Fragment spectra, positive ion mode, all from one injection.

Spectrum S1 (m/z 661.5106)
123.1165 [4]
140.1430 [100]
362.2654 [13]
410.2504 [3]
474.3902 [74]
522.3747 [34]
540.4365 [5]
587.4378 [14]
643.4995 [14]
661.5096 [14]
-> Likely inorganic or metal-containing ion. This scan alone may not settle the call. Estimated probability 0.78. Retention 715 s.

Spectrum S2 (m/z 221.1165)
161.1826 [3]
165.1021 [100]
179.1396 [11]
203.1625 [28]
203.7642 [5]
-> Composition C13H17O3+; not identified further. This scan alone may not settle the call. Some main peaks are unassigned, so the spectrum may be mixed. Retention 725 s.

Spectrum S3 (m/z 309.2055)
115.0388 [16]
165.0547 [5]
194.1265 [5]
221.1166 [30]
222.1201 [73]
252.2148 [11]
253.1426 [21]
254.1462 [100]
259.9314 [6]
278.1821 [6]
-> Composition C18H29O4+; not identified further. This scan alone may not settle the call. Some main peaks are unassigned, so the spectrum may be mixed. Retention 705 s.

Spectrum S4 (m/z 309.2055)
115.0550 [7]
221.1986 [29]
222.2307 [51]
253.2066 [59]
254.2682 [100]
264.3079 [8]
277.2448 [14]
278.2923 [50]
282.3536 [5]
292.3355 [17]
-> Tentative composition C18H29O4+. This scan alone may not settle the call. Some main peaks are unassigned, so the spectrum may be mixed. Retention 706 s.

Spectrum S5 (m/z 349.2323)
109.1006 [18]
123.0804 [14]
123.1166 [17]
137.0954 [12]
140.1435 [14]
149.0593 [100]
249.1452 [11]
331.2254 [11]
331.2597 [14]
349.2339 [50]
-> Low-mass fragments fit 140.1435 C9H18N+, 123.1166 C9H15+, 123.0804 C8H11O+, 109.1006 C8H13+. Ranked ion formulas (unconfirmed): C16H33N2O6+ (score 0.48, explains 74%). Retention 730 s.

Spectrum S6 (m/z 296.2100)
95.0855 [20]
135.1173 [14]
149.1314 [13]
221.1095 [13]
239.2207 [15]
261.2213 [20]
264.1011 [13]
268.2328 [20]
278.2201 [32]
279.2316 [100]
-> Low-mass fragments fit 149.1314 C11H17+, 135.1173 C10H15+, 95.0855 C7H11+. Retention 735 s.

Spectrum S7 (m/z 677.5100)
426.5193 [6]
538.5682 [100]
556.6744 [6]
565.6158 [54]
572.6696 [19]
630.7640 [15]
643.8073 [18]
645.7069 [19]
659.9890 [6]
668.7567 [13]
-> Likely inorganic or metal-containing ion. Estimated probability 0.65. Retention 727 s.

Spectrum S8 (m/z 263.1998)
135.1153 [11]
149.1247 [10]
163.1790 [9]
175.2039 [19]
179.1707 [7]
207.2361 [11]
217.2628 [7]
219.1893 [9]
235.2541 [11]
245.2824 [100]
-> Tentative composition C17H27O2+. This scan alone may not settle the call. Some main peaks are unassigned, so the spectrum may be mixed. Retention 698 s.

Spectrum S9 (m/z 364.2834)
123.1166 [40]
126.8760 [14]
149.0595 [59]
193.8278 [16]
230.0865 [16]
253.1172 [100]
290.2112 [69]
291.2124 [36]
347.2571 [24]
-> Tentative composition C22H38NO3+. Estimated probability 0.74. Retention 731 s.
Peaks: m/z 347.2571 C22H35O3+ (NH3 lost); m/z 290.2112 C18H28NO2+ (C4H10O lost); m/z 149.0595 C9H9O2+; m/z 123.1166 C9H15+

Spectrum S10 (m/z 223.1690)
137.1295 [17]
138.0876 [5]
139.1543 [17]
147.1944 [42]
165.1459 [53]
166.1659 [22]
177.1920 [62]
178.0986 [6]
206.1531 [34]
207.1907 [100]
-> Composition C14H23O2+; not identified further. This scan alone may not settle the call. Some main peaks are unassigned, so the spectrum may be mixed. Retention 703 s.

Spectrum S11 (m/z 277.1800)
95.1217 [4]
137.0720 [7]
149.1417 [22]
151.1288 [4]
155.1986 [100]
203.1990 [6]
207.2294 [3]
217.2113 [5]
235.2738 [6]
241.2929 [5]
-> Composition C17H25O3+; not identified further. This scan alone may not settle the call. Some main peaks are unassigned, so the spectrum may be mixed. Retention 710 s.

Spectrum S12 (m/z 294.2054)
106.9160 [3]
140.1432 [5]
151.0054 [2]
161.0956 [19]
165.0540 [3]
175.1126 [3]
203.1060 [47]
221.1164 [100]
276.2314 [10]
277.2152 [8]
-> Ion C17H28NO3+, likely [M+NH4]+ of C17H24O3; structure open. Class: Benzene and substituted derivatives. Estimated probability 0.81. Retention 723 s.
Peaks: m/z 221.1164 C13H17O3+ (C4H11N lost); m/z 161.0956 C11H13O+

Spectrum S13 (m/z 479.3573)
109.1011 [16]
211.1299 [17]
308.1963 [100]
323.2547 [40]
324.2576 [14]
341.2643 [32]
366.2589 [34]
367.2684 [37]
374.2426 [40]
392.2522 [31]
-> Low-mass fragments fit 109.1011 C8H13+. Retention 721 s.

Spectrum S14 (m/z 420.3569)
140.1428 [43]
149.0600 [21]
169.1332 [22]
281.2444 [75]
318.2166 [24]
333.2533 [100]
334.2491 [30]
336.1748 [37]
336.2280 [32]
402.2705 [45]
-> Low-mass fragments fit 169.1332 C9H17N2O+, 140.1428 C9H18N+. Retention 720 s.

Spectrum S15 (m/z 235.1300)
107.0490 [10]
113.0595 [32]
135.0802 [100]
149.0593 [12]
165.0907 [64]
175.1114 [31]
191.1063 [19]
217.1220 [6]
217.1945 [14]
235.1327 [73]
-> Ion C14H19O3+, likely [M+H]+ of C14H18O3; structure open. Estimated probability 0.84. Retention 696 s.
Peaks: m/z 235.1327 precursor; m/z 217.1220 C14H17O2+ (H2O lost); m/z 191.1063 C12H15O2+ (C2H4O lost); m/z 175.1114 C12H15O+ (C2H4O2 lost); m/z 165.0907 C10H13O2+ (C4H6O lost); m/z 149.0593 C9H9O2+ (C5H10O lost); m/z 135.0802 C9H11O+; m/z 113.0595 C6H9O2+; m/z 107.0490 C7H7O+

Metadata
Organism: Homo sapiens
Acquired on: LTQ Orbitrap Velos
Study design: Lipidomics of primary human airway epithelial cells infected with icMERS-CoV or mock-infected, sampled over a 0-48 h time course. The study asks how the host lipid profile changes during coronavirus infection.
Treatment: icMERS-CoV infection
Method: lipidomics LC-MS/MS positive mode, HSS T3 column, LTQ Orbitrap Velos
Time: 36 h
Material: primary human airway epithelial cells
Data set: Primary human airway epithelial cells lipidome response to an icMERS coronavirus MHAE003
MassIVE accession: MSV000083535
